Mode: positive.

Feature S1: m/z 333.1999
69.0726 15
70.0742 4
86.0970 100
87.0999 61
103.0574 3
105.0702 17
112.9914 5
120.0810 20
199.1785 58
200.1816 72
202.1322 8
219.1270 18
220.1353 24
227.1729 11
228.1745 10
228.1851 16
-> By mass alone: 120.0810 C8H10N+, 105.0702 C8H9+, 86.0970 C5H12N+. Possible markers: 120.0810 (phenylalanine immonium), 86.0970 (leucine or isoleucine immonium). No formula scored well. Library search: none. Elutes at 166 s.

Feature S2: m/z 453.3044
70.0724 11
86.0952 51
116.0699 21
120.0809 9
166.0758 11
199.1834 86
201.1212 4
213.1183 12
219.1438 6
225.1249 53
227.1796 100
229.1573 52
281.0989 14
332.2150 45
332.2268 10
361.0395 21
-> By mass alone: 120.0809 C8H10N+, 116.0699 C5H10NO2+. No formula scored well. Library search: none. Elutes at 166 s.

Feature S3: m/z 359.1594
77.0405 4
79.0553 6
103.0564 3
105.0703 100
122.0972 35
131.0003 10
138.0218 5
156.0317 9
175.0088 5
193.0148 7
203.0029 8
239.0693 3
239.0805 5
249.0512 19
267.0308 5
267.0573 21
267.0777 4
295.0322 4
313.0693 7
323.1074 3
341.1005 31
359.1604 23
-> By mass alone: 122.0972 C8H12N+, 105.0703 C8H9+, 79.0553 C6H7+. No formula scored well. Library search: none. Elutes at 167 s.

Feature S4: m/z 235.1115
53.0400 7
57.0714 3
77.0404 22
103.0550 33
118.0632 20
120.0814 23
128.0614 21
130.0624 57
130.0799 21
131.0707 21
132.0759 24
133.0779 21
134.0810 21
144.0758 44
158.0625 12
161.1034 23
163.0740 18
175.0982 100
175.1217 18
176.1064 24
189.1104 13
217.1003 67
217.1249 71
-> By mass alone: 134.0810 C5H12NO3+, 103.0550 C8H7+. No formula scored well. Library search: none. Elutes at 168 s.

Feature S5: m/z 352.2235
55.0583 11
72.0829 52
86.0978 20
103.0623 10
105.0710 100 C8H9+
106.0719 16
114.0928 13
120.0828 5
122.0967 85 C8H12N+
123.1003 7
132.1000 14
136.0767 11 C8H10NO+
141.0657 5 C6H9N2O2+
143.1171 37 C7H15N2O+
156.0618 4
165.0530 8
171.1125 14 C8H15N2O2+
172.0566 6
173.0641 4
174.0709 7
175.0134 4
182.0749 9
185.1625 7
220.0823 7
231.1702 64 C11H23N2O3+
282.1646 7
334.1591 8
352.2278 24 C18H30N3O4+ precursor
-> Best ion formula, uncertain: C18H30N3O4+. (p = 0.51). Elutes at 168 s.

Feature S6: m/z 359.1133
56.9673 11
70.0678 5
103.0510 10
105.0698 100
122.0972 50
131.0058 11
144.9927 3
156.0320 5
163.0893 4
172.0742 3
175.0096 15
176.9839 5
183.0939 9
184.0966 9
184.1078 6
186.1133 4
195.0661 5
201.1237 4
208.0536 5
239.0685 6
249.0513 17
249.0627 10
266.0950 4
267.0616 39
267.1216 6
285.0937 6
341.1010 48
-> By mass alone: 122.0972 C8H12N+, 105.0698 C8H9+. No formula scored well. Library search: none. Elutes at 168 s.

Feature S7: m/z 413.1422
72.0809 5 C4H10N+
119.0374 11 C7H5NO+•
120.0692 5
132.1048 9
136.0630 100
162.0400 94 C5H8NO5+
183.1106 7
185.1145 4 C6H13N6O+
213.1253 6 C10H17N2O3+
229.1135 4
231.1686 22
235.0812 4
251.1026 19
281.0999 90 C10H13N6O4+
-> Likely N6-Threonylcarbamoyladenosine, CC(O)C(NC(=O)Nc1ncnc2c1ncn2C1OC(CO)C(O)C1O)C(=O)O (C15H20N6O8, [M+H]+). (p = 0.73). Elutes at 168 s.
Candidates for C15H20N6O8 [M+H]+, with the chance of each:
  0.73 N6-Threonylcarbamoyladenosine, CC(O)C(NC(=O)Nc1ncnc2c1ncn2C1OC(CO)C(O)C1O)C(=O)O
  0.27 none of these

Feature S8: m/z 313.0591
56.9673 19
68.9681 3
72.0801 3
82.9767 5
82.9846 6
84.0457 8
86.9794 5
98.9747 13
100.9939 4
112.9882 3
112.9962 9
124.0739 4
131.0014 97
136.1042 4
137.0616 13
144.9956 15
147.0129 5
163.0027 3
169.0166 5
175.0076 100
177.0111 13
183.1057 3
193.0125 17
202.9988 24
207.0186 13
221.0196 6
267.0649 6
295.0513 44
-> By mass alone: 84.0457 C4H6NO+. Tentative formulas, best first: C11H13N4O5S+ 0.44. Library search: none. Elutes at 169 s.

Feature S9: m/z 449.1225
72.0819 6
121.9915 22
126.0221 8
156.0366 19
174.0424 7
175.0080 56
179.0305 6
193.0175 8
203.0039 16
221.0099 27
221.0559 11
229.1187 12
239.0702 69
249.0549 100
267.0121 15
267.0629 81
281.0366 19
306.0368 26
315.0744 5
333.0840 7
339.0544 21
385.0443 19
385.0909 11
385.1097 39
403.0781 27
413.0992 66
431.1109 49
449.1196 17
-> Best ion formula, uncertain: C25H21O8+. Elutes at 169 s.

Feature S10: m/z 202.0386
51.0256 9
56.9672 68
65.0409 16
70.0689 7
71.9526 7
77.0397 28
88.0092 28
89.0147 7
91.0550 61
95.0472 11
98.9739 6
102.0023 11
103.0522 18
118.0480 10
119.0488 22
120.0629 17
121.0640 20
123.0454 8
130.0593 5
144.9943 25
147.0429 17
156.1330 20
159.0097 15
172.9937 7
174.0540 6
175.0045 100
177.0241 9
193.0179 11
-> By mass alone: 123.0454 C7H7O2+. No formula scored well. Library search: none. Elutes at 169 s.

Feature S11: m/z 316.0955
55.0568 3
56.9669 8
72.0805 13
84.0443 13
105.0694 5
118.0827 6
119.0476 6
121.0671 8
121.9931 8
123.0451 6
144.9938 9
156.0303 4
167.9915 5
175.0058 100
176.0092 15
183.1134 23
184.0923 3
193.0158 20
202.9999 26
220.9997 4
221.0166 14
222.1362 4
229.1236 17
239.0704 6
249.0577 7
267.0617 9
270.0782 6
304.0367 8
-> By mass alone: 123.0451 C7H7O2+, 84.0443 C4H6NO+, 72.0805 C4H10N+. No formula scored well. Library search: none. Elutes at 170 s.

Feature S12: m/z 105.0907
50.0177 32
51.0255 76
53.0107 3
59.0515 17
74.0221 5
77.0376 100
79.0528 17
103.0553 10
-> Best ion formula, uncertain: C5H13O2+. Much of the strong signal is not assigned to this ion. Elutes at 171 s.

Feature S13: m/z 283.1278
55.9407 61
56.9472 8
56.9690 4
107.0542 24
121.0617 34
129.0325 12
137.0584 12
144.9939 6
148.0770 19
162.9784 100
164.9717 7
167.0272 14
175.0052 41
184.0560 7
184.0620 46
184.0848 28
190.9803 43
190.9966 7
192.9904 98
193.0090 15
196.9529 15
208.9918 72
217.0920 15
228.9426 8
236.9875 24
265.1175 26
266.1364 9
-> Best ion formula, uncertain: C11H20N2NaO5+. Another ion of the same compound would help confirm this. Much of the strong signal is not assigned to this ion. Elutes at 172 s.

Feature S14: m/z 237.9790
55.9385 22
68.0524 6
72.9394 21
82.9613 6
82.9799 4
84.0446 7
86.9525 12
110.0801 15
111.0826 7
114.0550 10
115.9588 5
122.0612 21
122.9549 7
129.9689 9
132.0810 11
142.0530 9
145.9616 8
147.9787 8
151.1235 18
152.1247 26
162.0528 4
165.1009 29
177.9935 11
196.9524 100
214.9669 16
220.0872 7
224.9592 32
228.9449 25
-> No formula scored well. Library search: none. Elutes at 173 s.

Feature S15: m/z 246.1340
78.0346 5 C5H4N+
119.0600 6 C7H7N2+
146.0720 25 C8H8N3+
160.0770 3
173.0819 100 C9H9N4+
174.0638 24
183.1153 4
187.0963 16
190.1094 4
199.0975 12 C11H11N4+
200.0935 3
228.1250 11 C12H14N5+
229.1101 11 C12H13N4O+
246.1343 48 C12H16N5O+ precursor
-> Best ion formula, uncertain: C12H16N5O+. (p = 0.54). Elutes at 173 s.

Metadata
Source given for the study: vinegar
Instrument: Agilent 5977B,  TripleTOF5600
Material: commercial vinegar
Data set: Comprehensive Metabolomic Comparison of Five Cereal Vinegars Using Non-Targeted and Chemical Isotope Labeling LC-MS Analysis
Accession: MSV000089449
